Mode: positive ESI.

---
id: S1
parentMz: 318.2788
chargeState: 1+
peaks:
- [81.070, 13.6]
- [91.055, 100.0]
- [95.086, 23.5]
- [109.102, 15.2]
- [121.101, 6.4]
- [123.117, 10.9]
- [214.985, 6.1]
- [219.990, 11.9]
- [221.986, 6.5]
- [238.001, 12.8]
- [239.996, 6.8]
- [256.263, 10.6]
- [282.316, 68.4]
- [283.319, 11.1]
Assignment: Low-mass fragments fit 123.117 C9H15+, 121.101 C9H13+, 109.102 C8H13+, 95.086 C7H11+, 91.055 C7H7+, 81.070 C6H9+. RT 5.8 min.

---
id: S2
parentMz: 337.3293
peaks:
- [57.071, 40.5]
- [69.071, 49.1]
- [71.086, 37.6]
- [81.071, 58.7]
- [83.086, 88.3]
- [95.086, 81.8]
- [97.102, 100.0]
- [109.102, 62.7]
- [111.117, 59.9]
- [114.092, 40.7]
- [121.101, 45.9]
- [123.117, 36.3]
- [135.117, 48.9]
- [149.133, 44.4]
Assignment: Tentative composition C22H42NO+. The selected precursor is its M+1 isotope peak. Confidence 0.59. RT 5.6 min.

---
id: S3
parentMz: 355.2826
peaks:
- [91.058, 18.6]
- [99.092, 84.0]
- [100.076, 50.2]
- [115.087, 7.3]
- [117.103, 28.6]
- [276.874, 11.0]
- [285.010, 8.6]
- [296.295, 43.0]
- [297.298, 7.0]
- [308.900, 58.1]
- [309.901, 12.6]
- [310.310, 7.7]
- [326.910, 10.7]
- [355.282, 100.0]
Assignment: Low-mass fragments fit 117.103 C5H13N2O+, 115.087 C5H11N2O+, 100.076 C5H10NO+, 99.092 C5H11N2+. RT 5.4 min.

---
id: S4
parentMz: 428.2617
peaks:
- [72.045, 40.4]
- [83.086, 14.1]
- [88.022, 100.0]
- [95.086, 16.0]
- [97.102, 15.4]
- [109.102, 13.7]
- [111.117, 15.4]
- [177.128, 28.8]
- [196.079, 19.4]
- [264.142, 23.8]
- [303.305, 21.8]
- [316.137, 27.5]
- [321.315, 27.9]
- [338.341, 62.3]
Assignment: Ion C26H38NO2S+, likely [M+H]+ of C26H37NO2S; structure open. Class: Benzene and substituted derivatives. Confidence 0.78. RT 6.3 min.
Ranked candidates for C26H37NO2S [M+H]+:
- Cc1cc(Cc2cc(C)cc(C(C)(C)C)c2OC(=S)N(C)C)c(O)c(C(C)(C)C)c1 (in silico): 19%
- none of these: 81%
Annotated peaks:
- 72.045: C3H6NO+
- 83.086: C6H11+
- 88.022: C3H6NS+
- 95.086: C7H11+
- 97.102: C7H13+
- 109.102: C8H13+
- 111.117: C8H15+
- 177.128: C12H17O+
- 196.079: C10H14NOS+
- 264.142: C15H22NOS+
- 316.137: C18H22NO2S+

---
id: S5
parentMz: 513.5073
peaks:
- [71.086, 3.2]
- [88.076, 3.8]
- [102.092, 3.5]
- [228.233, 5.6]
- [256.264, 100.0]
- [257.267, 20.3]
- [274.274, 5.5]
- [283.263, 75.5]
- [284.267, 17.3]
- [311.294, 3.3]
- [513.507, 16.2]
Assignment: Tentative composition C32H66NO3+. The selected precursor is its M+1 isotope peak. Confidence 0.56. RT 5.6 min.

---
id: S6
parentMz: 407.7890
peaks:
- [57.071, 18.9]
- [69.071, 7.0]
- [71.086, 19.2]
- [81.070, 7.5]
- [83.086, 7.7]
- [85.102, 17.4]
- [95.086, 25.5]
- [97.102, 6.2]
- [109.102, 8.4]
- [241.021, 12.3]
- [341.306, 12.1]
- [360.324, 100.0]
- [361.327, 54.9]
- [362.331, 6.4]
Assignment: Low-mass fragments fit 109.102 C8H13+, 97.102 C7H13+, 95.086 C7H11+, 85.102 C6H13+, 83.086 C6H11+, 81.070 C6H9+, 71.086 C5H11+, 69.071 C5H9+, 57.071 C4H9+. RT 6.8 min.

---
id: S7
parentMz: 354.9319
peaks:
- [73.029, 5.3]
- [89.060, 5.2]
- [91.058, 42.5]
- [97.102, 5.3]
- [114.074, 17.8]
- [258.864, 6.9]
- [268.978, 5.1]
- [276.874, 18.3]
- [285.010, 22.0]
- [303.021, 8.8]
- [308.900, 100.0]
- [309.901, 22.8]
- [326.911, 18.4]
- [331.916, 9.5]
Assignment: Likely inorganic or metal-containing ion. Confidence 0.80. RT 6.5 min.

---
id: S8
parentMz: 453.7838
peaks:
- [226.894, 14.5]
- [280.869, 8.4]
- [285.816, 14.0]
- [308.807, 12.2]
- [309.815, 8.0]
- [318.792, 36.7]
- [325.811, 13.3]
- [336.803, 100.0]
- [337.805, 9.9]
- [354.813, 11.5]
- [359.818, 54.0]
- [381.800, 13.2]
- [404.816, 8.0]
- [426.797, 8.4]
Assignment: Likely inorganic or metal-containing ion. Confidence 0.80. RT 6.5 min.

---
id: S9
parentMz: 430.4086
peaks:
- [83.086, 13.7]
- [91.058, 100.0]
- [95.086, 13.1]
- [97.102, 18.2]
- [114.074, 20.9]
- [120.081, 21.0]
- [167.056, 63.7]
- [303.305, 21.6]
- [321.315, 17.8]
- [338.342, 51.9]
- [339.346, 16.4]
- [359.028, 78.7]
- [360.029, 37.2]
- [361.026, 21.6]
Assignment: Low-mass fragments fit 120.081 C8H10N+, 97.102 C7H13+, 95.086 C7H11+, 83.086 C6H11+. RT 6.5 min.

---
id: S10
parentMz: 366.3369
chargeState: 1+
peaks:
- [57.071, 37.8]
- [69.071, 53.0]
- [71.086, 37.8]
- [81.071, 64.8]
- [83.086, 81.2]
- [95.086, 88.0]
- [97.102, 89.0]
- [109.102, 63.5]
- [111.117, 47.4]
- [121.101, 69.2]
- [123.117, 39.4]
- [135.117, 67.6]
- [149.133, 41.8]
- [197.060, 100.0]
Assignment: Composition C23H44NO2+; not identified further. Confidence 0.94. RT 6.7 min.
Annotated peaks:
- 57.071: C4H9+
- 69.071: C5H9+
- 71.086: C5H11+
- 81.071: C6H9+
- 83.086: C6H11+
- 95.086: C7H11+
- 97.102: C7H13+
- 109.102: C8H13+
- 111.117: C8H15+
- 121.101: C9H13+
- 123.117: C9H15+
- 135.117: C10H15+
- 149.133: C11H17+

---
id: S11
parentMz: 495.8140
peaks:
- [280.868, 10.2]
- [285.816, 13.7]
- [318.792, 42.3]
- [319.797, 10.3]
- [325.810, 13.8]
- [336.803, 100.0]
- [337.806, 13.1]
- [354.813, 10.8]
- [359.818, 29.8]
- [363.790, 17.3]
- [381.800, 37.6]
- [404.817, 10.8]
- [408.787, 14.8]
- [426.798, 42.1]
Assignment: Likely inorganic or metal-containing ion. Confidence 0.80. RT 5.6 min.

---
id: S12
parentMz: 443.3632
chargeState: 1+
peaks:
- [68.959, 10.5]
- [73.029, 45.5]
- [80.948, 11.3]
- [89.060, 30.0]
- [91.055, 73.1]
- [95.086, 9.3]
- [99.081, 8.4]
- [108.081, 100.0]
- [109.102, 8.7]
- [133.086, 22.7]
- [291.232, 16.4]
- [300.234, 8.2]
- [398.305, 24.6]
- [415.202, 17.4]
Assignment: Neutral losses: C2H7N to 398.305. Low-mass fragments fit 109.102 C8H13+, 108.081 C7H10N+, 99.081 C6H11O+, 95.086 C7H11+, 91.055 C7H7+, 89.060 C4H9O2+, 73.029 C3H5O2+. RT 5.8 min.

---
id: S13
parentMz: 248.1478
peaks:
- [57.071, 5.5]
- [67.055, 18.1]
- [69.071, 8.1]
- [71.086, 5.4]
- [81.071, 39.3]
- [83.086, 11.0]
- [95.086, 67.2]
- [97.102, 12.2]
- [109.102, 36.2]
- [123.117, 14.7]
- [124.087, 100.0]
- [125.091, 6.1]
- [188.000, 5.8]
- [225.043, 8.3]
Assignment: Low-mass fragments fit 124.087 C6H10N3+, 123.117 C9H15+, 109.102 C8H13+, 97.102 C7H13+, 95.086 C7H11+, 83.086 C6H11+, 81.071 C6H9+, 71.086 C5H11+, 69.071 C5H9+, 67.055 C5H7+, 57.071 C4H9+. RT 6.8 min.

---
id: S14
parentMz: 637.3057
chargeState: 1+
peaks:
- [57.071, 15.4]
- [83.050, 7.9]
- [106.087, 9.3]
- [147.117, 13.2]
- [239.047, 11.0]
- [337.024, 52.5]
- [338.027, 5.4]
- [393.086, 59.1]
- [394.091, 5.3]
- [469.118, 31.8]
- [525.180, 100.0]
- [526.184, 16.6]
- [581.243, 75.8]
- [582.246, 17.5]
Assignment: Tentative composition C33H51O8P2+. Confidence 0.58. RT 5.4 min.
Ranked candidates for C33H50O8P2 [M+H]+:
- CC(C)(C)c1ccc(OP2(=O)OCC3(CO2)COP(=O)(Oc2ccc(C(C)(C)C)cc2C(C)(C)C)OC3)c(C(C)(C)C)c1: 47%
- none of these: 53%
Annotated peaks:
- 57.071: C4H9+
- 83.050: C5H7O+
- 147.117: C11H15+
- 239.047: C11H12O4P+
- 337.024: C11H15O8P2+
- 393.086: C15H23O8P2+
- 469.118: C21H27O8P2+
- 525.180: C25H35O8P2+
- 581.243: C29H43O8P2+ (loss of C4H8)

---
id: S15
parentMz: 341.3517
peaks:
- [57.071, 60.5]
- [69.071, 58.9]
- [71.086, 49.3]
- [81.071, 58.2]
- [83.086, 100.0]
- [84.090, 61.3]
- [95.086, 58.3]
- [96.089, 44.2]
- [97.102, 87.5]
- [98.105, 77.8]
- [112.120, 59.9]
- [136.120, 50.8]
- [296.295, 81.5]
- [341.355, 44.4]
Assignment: Neutral losses: C2H7N to 296.295. Low-mass fragments fit 97.102 C7H13+, 95.086 C7H11+, 83.086 C6H11+, 81.071 C6H9+, 71.086 C5H11+, 69.071 C5H9+, 57.071 C4H9+. Ranked ion formulas (unconfirmed): C21H45N2O+ (62% of fragment height). RT 6.2 min.

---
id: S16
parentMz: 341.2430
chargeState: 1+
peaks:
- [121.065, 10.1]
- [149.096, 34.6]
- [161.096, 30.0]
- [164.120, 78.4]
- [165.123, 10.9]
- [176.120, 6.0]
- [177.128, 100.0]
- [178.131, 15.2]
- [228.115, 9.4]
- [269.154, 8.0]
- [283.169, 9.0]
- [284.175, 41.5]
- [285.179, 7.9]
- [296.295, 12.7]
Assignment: Ranked ion formulas (unconfirmed): C18H33N2O4+ (63% of fragment height). RT 5.5 min.

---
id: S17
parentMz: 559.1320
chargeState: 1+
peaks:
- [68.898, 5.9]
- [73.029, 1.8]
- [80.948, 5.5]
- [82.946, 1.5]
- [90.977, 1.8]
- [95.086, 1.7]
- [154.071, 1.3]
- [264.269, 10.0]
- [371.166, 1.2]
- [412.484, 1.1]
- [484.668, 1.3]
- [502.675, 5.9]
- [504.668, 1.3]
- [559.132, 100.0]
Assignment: Low-mass fragments fit 95.086 C7H11+, 73.029 C3H5O2+. RT 6.0 min.

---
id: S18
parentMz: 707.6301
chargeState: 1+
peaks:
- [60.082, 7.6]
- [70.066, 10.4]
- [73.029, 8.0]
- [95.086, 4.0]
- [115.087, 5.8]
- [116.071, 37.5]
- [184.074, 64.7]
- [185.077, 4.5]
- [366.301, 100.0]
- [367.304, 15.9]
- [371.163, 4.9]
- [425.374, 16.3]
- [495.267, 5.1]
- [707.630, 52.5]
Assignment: Low-mass fragments fit 116.071 C5H10NO2+, 115.087 C5H11N2O+, 73.029 C3H5O2+, 70.066 C4H8N+, 60.082 C3H10N+. RT 6.7 min.

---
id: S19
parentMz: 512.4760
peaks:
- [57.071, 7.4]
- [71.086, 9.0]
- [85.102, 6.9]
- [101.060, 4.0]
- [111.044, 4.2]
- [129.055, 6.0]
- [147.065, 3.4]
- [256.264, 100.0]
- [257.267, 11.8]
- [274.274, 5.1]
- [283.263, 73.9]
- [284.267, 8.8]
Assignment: Tentative composition C32H63O4+. The selected precursor is its M+1 isotope peak. RT 5.6 min.

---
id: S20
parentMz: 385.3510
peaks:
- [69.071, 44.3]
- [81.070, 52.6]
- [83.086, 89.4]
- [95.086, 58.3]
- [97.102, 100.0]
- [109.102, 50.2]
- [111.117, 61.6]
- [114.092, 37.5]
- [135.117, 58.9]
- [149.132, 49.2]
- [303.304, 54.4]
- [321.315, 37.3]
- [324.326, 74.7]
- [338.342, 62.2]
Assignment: Composition C23H46NO3+; not identified further. The selected precursor is its M+1 isotope peak. Confidence 0.95. RT 6.0 min.

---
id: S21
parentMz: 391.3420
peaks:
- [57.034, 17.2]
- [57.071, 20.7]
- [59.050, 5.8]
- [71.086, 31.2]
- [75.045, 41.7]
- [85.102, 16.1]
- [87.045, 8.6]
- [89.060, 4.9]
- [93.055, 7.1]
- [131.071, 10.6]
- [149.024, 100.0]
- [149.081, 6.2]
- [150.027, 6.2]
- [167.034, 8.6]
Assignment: Composition C22H47O5+; not identified further. Confidence 0.98. RT 6.0 min.
Annotated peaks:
- 57.034: C3H5O+
- 57.071: C4H9+
- 59.050: C3H7O+
- 71.086: C5H11+
- 75.045: C3H7O2+
- 85.102: C6H13+
- 87.045: C4H7O2+
- 93.055: C3H9O3+
- 131.071: C6H11O3+
- 149.081: C6H13O4+

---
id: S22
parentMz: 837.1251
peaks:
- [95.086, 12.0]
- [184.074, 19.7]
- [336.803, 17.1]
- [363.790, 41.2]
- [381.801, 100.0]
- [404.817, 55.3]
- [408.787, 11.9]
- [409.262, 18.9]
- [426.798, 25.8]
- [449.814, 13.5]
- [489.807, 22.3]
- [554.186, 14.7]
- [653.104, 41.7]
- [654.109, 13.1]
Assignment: Low-mass fragments fit 95.086 C7H11+. RT 6.1 min.

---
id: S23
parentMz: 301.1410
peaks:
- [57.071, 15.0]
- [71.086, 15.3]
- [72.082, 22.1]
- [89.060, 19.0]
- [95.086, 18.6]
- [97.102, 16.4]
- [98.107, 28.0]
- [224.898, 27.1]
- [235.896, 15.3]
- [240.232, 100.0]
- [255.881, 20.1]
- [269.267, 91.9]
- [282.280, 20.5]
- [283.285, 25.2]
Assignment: Low-mass fragments fit 97.102 C7H13+, 95.086 C7H11+, 89.060 C4H9O2+, 72.082 C4H10N+, 71.086 C5H11+, 57.071 C4H9+. RT 6.2 min.

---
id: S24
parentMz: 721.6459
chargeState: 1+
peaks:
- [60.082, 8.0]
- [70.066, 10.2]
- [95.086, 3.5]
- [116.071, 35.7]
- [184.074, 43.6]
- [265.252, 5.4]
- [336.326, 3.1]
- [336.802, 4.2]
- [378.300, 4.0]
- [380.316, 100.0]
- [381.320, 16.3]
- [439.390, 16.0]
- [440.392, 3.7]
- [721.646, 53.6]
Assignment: Low-mass fragments fit 116.071 C5H10NO2+, 70.066 C4H8N+, 60.082 C3H10N+. RT 6.8 min.

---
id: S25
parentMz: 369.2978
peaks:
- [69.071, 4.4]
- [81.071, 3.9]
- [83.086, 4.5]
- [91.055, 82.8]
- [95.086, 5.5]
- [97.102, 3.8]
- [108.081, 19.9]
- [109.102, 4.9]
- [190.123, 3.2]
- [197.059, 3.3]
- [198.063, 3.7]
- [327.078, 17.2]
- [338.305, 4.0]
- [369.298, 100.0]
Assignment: Low-mass fragments fit 109.102 C8H13+, 108.081 C7H10N+, 95.086 C7H11+, 91.055 C7H7+, 83.086 C6H11+, 69.071 C5H9+. RT 6.1 min.

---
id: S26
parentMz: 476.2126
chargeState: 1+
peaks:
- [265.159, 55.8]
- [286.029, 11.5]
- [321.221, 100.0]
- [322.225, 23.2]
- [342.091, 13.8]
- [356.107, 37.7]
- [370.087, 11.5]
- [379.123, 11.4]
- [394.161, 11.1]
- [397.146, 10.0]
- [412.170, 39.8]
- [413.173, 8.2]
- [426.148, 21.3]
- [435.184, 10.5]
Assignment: Not annotated. RT 5.5 min.

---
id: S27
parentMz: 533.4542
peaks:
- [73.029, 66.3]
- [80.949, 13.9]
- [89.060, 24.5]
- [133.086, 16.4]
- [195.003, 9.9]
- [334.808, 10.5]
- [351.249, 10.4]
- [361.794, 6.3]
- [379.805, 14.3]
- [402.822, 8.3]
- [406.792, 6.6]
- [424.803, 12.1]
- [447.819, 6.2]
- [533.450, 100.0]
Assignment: Low-mass fragments fit 89.060 C4H9O2+, 73.029 C3H5O2+. RT 6.5 min.

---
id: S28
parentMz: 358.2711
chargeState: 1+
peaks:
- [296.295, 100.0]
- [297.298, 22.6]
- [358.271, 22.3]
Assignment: Tentative composition C21H37NNaO2+. This ion alone may not settle the call. Much of the strong signal is not assigned to this ion. RT 5.7 min.

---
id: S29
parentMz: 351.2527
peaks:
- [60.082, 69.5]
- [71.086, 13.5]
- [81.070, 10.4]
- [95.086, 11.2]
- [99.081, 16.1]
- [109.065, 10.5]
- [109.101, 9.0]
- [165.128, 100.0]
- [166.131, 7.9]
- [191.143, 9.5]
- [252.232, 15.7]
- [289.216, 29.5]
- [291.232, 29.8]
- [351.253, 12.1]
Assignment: Ion C21H35O4+, likely [M+H]+ of C21H34O4; structure open. Confidence 0.83. RT 5.6 min.
Annotated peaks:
- 71.086: C5H11+
- 81.070: C6H9+
- 95.086: C7H11+
- 99.081: C6H11O+
- 109.065: C7H9O+
- 109.101: C8H13+
- 165.128: C11H17O+
- 191.143: C13H19O+
- 289.216: C19H29O2+ (loss of C2H6O2)
- 291.232: C19H31O2+ (loss of C2H4O2)
- 351.253: C21H35O4+ (precursor)

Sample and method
Sample origin: Mus musculus
Acquired on: Q Exactive Plus
Material: cells
Strain: Neuro-2a
Treatment: acetamiprid
Dataset: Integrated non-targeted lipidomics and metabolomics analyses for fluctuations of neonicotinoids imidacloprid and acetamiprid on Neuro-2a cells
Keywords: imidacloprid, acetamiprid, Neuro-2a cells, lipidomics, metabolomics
